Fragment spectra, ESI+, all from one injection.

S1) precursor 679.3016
279.143[0.10](C12H23O7+) 243.123[0.06](C12H19O5+) 221.100[0.24](C9H17O6+) 203.091[0.47](C9H15O5+) 186.082[0.05] 185.081[0.44](C9H13O4+) 179.090[0.05](C7H15O5+) 167.069[0.07](C9H11O3+) 161.081[0.13](C7H13O4+) 155.069[0.12](C8H11O3+) 145.048[0.09](C6H9O4+) 144.072[0.08] 143.070[1.00](C7H11O3+) 139.074[0.06](C8H11O2+) 127.037[0.12](C6H7O3+) 119.071[0.07](C5H11O3+) 117.089[0.06](C6H13O2+) 117.053[0.09](C5H9O3+) 113.059[0.15](C6H9O2+) 111.043[0.09](C6H7O2+) 109.029[0.07](C6H5O2+) 97.027[0.30](C5H5O2+)
Which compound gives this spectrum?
Tentative composition C27H51O19+. Observed at 1.0 min.

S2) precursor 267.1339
220.099[0.17] 207.065[0.57](C11H11O4+ (C2H8N2 lost)) 206.119[0.15] 190.051[0.27](C10H8NO3+ (C3H11NO lost)) 182.099[0.17] 180.075[0.19] 174.052[0.17] 166.085[0.30](C9H12NO2+) 164.043[0.25] 163.038[0.83](C9H7O3+) 160.040[0.42] 159.090[0.26](C10H11N2+) 154.049[0.15](C7H8NO3+) 148.076[0.16](C9H10NO+) 136.039[0.16](C7H6NO2+) 134.058[0.22](C8H8NO+) 120.079[1.00](C8H10N+) 118.064[0.19](C8H8N+) 107.048[0.15](C7H7O+) 106.065[0.20](C7H8N+) 103.054[0.63](C8H7+) 77.029[0.15]
Which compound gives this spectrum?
Tentative composition C13H19N2O4+. Likely class: Carboxylic acids and derivatives. A better scan would help confirm this. Observed at 1.0 min.

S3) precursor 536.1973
316.101[0.28](C13H18NO8+) 299.096[0.11] 298.092[1.00](C13H16NO7+) 280.080[0.26](C13H14NO6+) 262.070[0.16](C13H12NO5+) 244.060[0.08](C13H10NO4+) 220.059[0.08](C11H10NO4+) 208.059[0.14](C10H10NO4+) 196.059[0.57](C9H10NO4+) 190.048[0.10](C10H8NO3+) 185.080[0.08](C9H13O4+) 178.049[0.28](C9H8NO3+) 166.049[0.23](C8H8NO3+) 160.039[0.07](C9H6NO2+) 154.049[0.38](C7H8NO3+) 148.035[0.07] 145.048[0.08](C6H9O4+) 143.070[0.47](C7H11O3+) 136.038[0.16](C7H6NO2+) 127.039[0.09](C6H7O3+) 103.038[0.08](C4H7O3+) 97.029[0.18](C5H5O2+)
Best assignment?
Tentative composition C22H34NO14+. Observed at 1.1 min.

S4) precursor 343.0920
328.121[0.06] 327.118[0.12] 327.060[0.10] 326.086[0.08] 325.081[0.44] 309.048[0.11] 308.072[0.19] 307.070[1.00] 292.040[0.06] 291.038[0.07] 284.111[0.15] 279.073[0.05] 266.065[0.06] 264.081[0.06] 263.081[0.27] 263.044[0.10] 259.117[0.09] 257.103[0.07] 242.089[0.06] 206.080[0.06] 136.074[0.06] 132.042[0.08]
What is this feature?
Losses from the precursor: H2O to 325.081, 2 H2O to 307.070. Formula candidates: C12H20N2NaO6S+ (82% of fragment height). Observed at 1.1 min.

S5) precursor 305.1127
285.087[0.04] 258.109[0.04] 241.058[0.04] 217.130[0.05] 213.064[0.05](C12H9N2O2+ (C3H8O3 lost)) 204.115[0.06] 202.096[0.12] 188.069[0.15](C11H10NO2+) 184.087[0.05] 182.069[0.06] 153.073[0.09] 152.070[0.71](C8H10NO2+) 150.078[0.04] 150.055[0.05](C8H8NO2+) 149.071[0.11](C8H9N2O+) 146.059[0.09](C9H8NO+) 135.065[0.04] 134.060[1.00](C8H8NO+) 124.075[0.12](C7H10NO+) 120.081[0.04] 113.074[0.04] 107.057[0.06]
Which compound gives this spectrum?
[M+H]+ of C15H16N2O5; probably 2-(3-carboxypropanoylamino)-3-indol-3-ylpropanoic acid, O=C(O)CCC(=O)NC(Cc1c[nH]c2ccccc12)C(=O)O or a near isomer. A better scan would help confirm this. Observed at 1.1 min.
Possible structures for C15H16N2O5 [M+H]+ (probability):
  2-(3-carboxypropanoylamino)-3-indol-3-ylpropanoic acid, O=C(O)CCC(=O)NC(Cc1c[nH]c2ccccc12)C(=O)O (40%)
  CC(=O)OCC(=O)NC(Cc1c[nH]c2ccccc12)C(=O)O (4%)
  not listed (56%)

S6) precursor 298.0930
280.083[0.06](C11H14N5O2S+ (H2O lost)) 260.092[0.07] 242.081[0.05] 234.078[0.06](C10H12N5S+ (CH2O2 + H2O lost)) 188.072[0.06](C8H14NO2S+) 167.051[0.07] 166.049[0.44](C8H8NO3+) 164.096[0.06] 164.034[0.22](C8H6NO3+) 162.052[0.07] 156.010[0.10](C6H6NO2S+) 154.047[0.08] 153.042[0.10] 149.042[0.15] 148.038[1.00](C8H6NO2+) 146.023[0.11] 137.061[0.09] 136.061[0.65](C5H6N5+) 136.038[0.11](C7H6NO2+) 135.030[0.16](C5H3N4O+) 134.024[0.06](C7H4NO2+) 120.044[0.12](C7H6NO+)
Which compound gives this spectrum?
Tentative composition C11H16N5O3S+. A better scan would help confirm this. Observed at 1.1 min.

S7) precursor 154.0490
154.051[0.05] 152.070[0.05] 148.019[0.03] 140.950[0.03] 139.007[0.02] 137.041[0.12] 136.065[0.05] 136.039[0.73](C7H6NO2+ (H2O lost)) 134.057[0.03] 129.065[0.03] 124.074[0.06] 110.062[0.03] 109.048[0.23] 109.026[0.03] 108.081[0.03] 108.044[1.00](C6H6NO+ (CH2O2 lost)) 107.881[0.03] 105.972[0.03] 94.068[0.03] 87.121[0.04] 75.104[0.03]
Identity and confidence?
C7H8NO3+; most likely C7H7NO3 as [M+H]+. No structure assigned. A better scan would help confirm this. Observed at 1.2 min.
Possible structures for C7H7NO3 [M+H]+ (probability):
  5-Aminosalicylic acid, Nc1ccc(O)c(C(=O)O)c1 (20%)
  O=C1C=CC(CO)=CC1=NO (6%)
  3-Hydroxyanthranilic acid, Nc1c(O)cccc1C(=O)O (4%)
  2-Amino-5-hydroxybenzoic acid, Nc1ccc(O)cc1C(=O)O (3%)
  not listed (67%)

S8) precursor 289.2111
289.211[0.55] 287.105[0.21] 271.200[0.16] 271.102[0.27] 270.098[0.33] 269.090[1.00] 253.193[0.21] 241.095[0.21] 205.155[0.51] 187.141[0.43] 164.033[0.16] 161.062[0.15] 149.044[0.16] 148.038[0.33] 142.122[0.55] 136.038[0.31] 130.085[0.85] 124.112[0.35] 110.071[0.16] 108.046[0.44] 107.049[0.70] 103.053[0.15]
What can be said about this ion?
Losses from the precursor: H2O to 271.200. Small ions: 124.112 C8H14N+. Observed at 1.2 min.

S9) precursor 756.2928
519.190[0.03] 518.187[0.08](C22H32NO13+) 316.102[0.12](C13H18NO8+) 300.097[0.03] 299.095[0.19] 298.092[1.00](C13H16NO7+) 280.081[0.13](C13H14NO6+) 262.071[0.08](C13H12NO5+) 244.061[0.03] 232.059[0.04] 220.058[0.03] 208.060[0.02] 203.091[0.07](C9H15O5+) 202.049[0.04] 196.059[0.04] 185.080[0.04](C9H13O4+) 178.049[0.06](C9H8NO3+) 166.049[0.10](C8H8NO3+) 154.049[0.04](C7H8NO3+) 145.049[0.02] 143.070[0.15](C7H11O3+) 97.029[0.06](C5H5O2+)
Best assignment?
Tentative composition C31H50NO20+. Observed at 1.2 min.

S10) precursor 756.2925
518.184[0.08](C22H32NO13+) 316.102[0.10](C13H18NO8+) 300.096[0.03] 299.095[0.15] 298.092[1.00](C13H16NO7+) 281.085[0.02] 280.080[0.11](C13H14NO6+) 262.072[0.07](C13H12NO5+) 244.058[0.03] 232.059[0.04](C12H10NO4+) 220.060[0.03] 208.060[0.03] 203.091[0.07](C9H15O5+) 196.059[0.02] 185.079[0.03] 178.049[0.05](C9H8NO3+) 166.049[0.06](C8H8NO3+) 160.039[0.03] 154.049[0.05](C7H8NO3+) 143.070[0.12](C7H11O3+) 127.038[0.02] 97.028[0.04](C5H5O2+)
Identity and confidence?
Tentative composition C31H50NO20+. Observed at 1.2 min.

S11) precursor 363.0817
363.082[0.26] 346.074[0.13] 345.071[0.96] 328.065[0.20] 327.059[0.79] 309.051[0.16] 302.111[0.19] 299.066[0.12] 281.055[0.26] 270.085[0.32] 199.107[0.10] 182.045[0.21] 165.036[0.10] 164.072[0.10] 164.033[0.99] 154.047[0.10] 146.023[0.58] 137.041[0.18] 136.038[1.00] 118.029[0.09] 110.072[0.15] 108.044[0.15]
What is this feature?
Losses from the precursor: H2O to 345.071, 2 H2O to 327.059, 3 H2O to 309.051, CH2O2 + H2O to 299.066. Observed at 1.3 min.

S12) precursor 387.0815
387.081[0.07](C18H15N2O8+ precursor) 371.079[0.02] 370.074[0.08] 369.071[0.60](C18H13N2O7+ (H2O lost)) 353.063[0.05] 352.062[0.17] 351.060[1.00](C18H11N2O6+ (2 H2O lost)) 334.051[0.05] 333.049[0.38] 309.048[0.05](C16H9N2O5+ (C2H6O3 lost)) 307.069[0.04] 292.042[0.04] 291.039[0.15] 289.061[0.07](C17H9N2O3+ (CH6O5 lost)) 277.058[0.03] 263.044[0.07] 243.134[0.03] 231.098[0.02] 208.061[0.03] 190.049[0.03] 166.049[0.02] 115.085[0.03]
What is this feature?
C18H15N2O8+; most likely C18H14N2O8 as [M+H]+. No structure assigned. Observed at 1.3 min.

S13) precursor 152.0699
152.068[0.07](C8H10NO2+ precursor) 146.969[0.03] 138.054[0.03] 137.080[0.04] 137.042[0.06] 137.018[0.04] 136.039[0.55](C7H6NO2+ (CH4 lost)) 135.062[0.04] 134.057[0.08] 124.069[0.02] 123.046[0.02] 122.078[0.04] 109.855[0.02] 109.046[0.03] 108.044[1.00](C6H6NO+ (C2H4O lost)) 106.068[0.03] 105.075[0.04] 96.079[0.04] 93.990[0.03] 92.049[0.03] 72.978[0.03] 71.035[0.02]
Which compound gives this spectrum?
Composition C8H10NO2+; not identified further. A better scan would help confirm this. Observed at 1.3 min.

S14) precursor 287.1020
287.102[0.08](C15H15N2O4+ precursor) 271.097[0.04] 270.095[0.21] 269.091[1.00](C15H13N2O3+ (H2O lost)) 268.097[0.21] 241.099[0.05] 225.101[0.07](C14H13N2O+ (CH2O3 lost)) 223.089[0.04] 212.079[0.05] 198.089[0.04] 187.142[0.08] 166.051[0.05] 148.039[0.04](C8H6NO2+) 144.137[0.04] 142.124[0.05] 137.044[0.05] 136.038[0.30](C7H6NO2+) 130.087[0.04] 124.113[0.05] 110.068[0.05] 108.044[0.37](C6H6NO+) 107.049[0.40](C7H7O+)
Identity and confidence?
C15H15N2O4+; most likely C15H14N2O4 as [M+H]+. No structure assigned. Likely class: Benzene and substituted derivatives. Observed at 1.3 min.

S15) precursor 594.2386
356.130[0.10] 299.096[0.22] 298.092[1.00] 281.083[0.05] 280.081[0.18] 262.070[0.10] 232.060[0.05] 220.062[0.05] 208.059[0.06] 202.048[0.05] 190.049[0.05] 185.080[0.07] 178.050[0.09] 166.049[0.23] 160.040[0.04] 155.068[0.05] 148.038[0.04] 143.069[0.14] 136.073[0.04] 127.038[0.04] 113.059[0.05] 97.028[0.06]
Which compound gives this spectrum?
Formula candidates: C25H40NO15+ (96% of fragment height). Observed at 1.3 min.

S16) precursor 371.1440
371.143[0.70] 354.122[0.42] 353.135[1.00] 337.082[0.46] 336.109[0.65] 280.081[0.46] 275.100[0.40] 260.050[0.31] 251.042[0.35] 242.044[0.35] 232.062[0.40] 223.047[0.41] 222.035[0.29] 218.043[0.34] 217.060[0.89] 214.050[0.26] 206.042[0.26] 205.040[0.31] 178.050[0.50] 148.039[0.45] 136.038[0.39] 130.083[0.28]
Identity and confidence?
Losses from the precursor: H2O to 353.135, H2O + NH3 to 336.109, C3H9NO2 to 280.081. Observed at 1.4 min.

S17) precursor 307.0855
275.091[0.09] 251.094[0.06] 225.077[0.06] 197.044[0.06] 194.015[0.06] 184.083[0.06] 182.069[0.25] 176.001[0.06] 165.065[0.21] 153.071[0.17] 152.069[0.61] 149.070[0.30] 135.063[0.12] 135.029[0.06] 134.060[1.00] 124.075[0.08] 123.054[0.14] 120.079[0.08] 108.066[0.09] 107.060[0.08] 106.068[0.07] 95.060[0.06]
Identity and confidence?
Formula candidates: C13H15N4O3S+ (96% of fragment height). If right, neutral C13H14N4O3S, [M+H]+. Under C13H15N4O3S+: fragments: 251.094 C11H15N4OS+, 182.069 C11H8N3+, 165.065 C8H9N2O2+, 152.069 C8H10NO2+, 149.070 C8H9N2O+, 135.029 C5H3N4O+, 134.060 C8H8NO+, 124.075 C7H10NO+, 123.054 C6H7N2O+, 120.079 C8H10N+, 108.066 C3H10NO3+, 107.060 C6H7N2+, 95.060 C5H7N2+. Observed at 1.5 min.

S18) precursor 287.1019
287.100[0.11](C15H15N2O4+ precursor) 270.093[0.19] 269.092[1.00](C15H13N2O3+ (H2O lost)) 268.095[0.23] 241.096[0.05](C14H13N2O2+ (CH2O2 lost)) 240.080[0.03] 234.050[0.03] 225.101[0.06](C14H13N2O+ (CH2O3 lost)) 224.108[0.03] 201.128[0.03] 185.094[0.04](C13H13O+) 173.138[0.04] 164.034[0.06](C8H6NO3+) 163.047[0.03] 156.080[0.06](C11H10N+) 148.037[0.05](C8H6NO2+) 144.136[0.03] 144.100[0.03] 136.039[0.15](C7H6NO2+) 109.049[0.04] 108.044[0.25](C6H6NO+) 107.049[0.28](C7H7O+)
Which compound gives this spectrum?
C15H15N2O4+; most likely C15H14N2O4 as [M+H]+. No structure assigned. Likely class: Benzene and substituted derivatives. Observed at 1.5 min.

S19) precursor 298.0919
280.081[0.28](C13H14NO6+ (H2O lost)) 278.103[0.14] 270.093[0.15](C12H16NO6+ (CO lost)) 260.095[0.21] 252.085[0.27](C12H14NO5+ (CH2O2 lost)) 237.075[0.15](C12H13O5+ (CH3NO2 lost)) 234.075[0.14](C12H12NO4+ (CH2O2 + H2O lost)) 208.057[0.15] 180.064[0.27](C9H10NO3+) 166.048[0.31](C8H8NO3+) 164.033[1.00](C8H6NO3+) 162.054[0.56](C9H8NO2+) 154.047[0.15] 153.040[0.68] 149.043[0.13] 148.039[0.91](C8H6NO2+) 146.023[0.50] 137.077[0.17] 136.078[0.27] 136.038[0.16](C7H6NO2+) 135.032[0.51] 120.080[0.17](C8H10N+)
Best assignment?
C13H16NO7+; most likely C13H15NO7 as [M+H]+. No structure assigned. Observed at 1.5 min.

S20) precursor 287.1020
287.101[0.07](C15H15N2O4+ precursor) 270.095[0.21] 269.092[1.00](C15H13N2O3+ (H2O lost)) 268.096[0.35] 251.086[0.05] 250.084[0.05] 241.097[0.04](C14H13N2O2+ (CH2O2 lost)) 240.102[0.04] 240.080[0.05] 229.065[0.04] 225.104[0.05] 222.085[0.04] 212.081[0.06] 203.127[0.04] 191.094[0.04] 178.051[0.07](C9H8NO3+) 144.104[0.04] 140.051[0.04] 136.039[0.18](C7H6NO2+) 112.090[0.05] 108.044[0.29](C6H6NO+) 107.049[0.32](C7H7O+)
Which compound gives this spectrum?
C15H15N2O4+; most likely C15H14N2O4 as [M+H]+. No structure assigned. Likely class: Benzene and substituted derivatives. Observed at 1.5 min.

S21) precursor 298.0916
280.082[0.15](C13H14NO6+ (H2O lost)) 252.086[0.15](C12H14NO5+ (CH2O2 lost)) 237.079[0.23] 234.078[0.15] 226.041[0.17] 214.088[0.16] 188.072[0.16] 178.049[0.20](C9H8NO3+) 174.056[0.14] 166.052[0.34] 165.037[0.16] 164.033[1.00](C8H6NO3+) 162.055[0.21](C9H8NO2+) 153.041[0.21] 148.039[0.95](C8H6NO2+) 146.023[0.25] 138.032[0.17] 136.040[0.20](C7H6NO2+) 135.033[0.26] 120.046[0.16] 107.038[0.15] 100.074[0.18](C5H10NO+)
Annotation?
C13H16NO7+; most likely C13H15NO7 as [M+H]+. No structure assigned. Observed at 1.5 min.

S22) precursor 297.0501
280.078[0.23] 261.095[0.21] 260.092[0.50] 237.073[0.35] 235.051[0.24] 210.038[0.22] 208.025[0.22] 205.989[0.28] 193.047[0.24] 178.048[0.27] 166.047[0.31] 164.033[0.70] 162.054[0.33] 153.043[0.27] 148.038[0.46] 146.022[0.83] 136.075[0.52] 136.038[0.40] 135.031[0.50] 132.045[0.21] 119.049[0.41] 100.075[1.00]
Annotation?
Composition C15H9N2O5+; not identified further. This ion alone may not settle the call. Observed at 1.6 min.

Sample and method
Listed for the study as a whole: Homo sapiens, Rattus norvegicus
Instrument: maXis
Preparation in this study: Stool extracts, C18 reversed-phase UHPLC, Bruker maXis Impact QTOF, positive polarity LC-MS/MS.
Sample: method: C18 RP-UHPLC, positive mode, Bruker maXis Impact; material: stool
Data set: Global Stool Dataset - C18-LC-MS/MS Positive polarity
Tags: Stool
Repository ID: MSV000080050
